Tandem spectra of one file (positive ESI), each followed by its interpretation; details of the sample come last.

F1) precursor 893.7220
[67.055:85] (C5H7+)
[79.055:54] (C6H7+)
[81.070:178] (C6H9+)
[83.086:74] (C6H11+)
[91.949:245]
[93.070:78] (C7H9+)
[95.086:132] (C7H11+)
[107.086:161] (C8H11+)
[109.102:86] (C8H13+)
[121.102:149] (C9H13+)
[123.117:85] (C9H15+)
[133.102:120] (C10H13+)
[135.118:123] (C10H15+)
[146.982:344]
[147.117:96] (C11H15+)
[151.112:145] (C10H15O+)
[161.133:95] (C12H17+)
[184.074:133] (C9H12O4+•)
[259.207:64] (C18H27O+)
[268.199:67]
[277.217:525] (C18H29O2+)
[599.504:152]
[613.484:452]
[637.482:178] (C39H66NaO5+)
[710.610:235]
[774.782:76]
[893.722:999] (C55H98NaO7+ (precursor))
ID: Best ion formula, uncertain: C55H98NaO7+. The call may need more than this one scan. It comes off at 17.3 min. Collision energy 27.5.

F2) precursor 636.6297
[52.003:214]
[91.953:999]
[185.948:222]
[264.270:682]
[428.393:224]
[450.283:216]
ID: Best ion formula, uncertain: C41H82NO3+. Much of the strong signal is not assigned to this ion. It comes off at 17.3 min. Collision energy 27.5.

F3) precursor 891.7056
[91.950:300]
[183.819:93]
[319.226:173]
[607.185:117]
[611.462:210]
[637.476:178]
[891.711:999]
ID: Best ion formula, uncertain: C55H96NaO7+. A better scan would help confirm this. It comes off at 17.3 min. Collision energy 27.5.

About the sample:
Species: Mus musculus
Instrument: Thermo Q Exactive Orbitrap
Sample: medium: control diet; material: blood plasma; treatment: vehicle; sample source: Plasma; chromatography: Reversed phase; Thermo Acclaim C30 (150 x 2.1mm,3um); diet: ctrl
Title: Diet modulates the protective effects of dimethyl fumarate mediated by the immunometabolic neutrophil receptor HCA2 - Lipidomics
